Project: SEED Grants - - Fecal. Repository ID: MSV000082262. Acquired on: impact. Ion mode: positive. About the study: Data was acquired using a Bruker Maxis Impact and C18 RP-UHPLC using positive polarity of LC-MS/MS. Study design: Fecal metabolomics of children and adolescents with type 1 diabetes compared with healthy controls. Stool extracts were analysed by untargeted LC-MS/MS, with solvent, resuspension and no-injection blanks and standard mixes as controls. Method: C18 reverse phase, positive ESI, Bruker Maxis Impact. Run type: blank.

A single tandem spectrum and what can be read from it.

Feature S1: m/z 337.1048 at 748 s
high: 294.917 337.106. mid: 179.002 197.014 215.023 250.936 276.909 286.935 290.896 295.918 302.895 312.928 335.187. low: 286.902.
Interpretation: Best ion formula, uncertain: C18H18NaO5+. Another ion of the same compound would help confirm this.
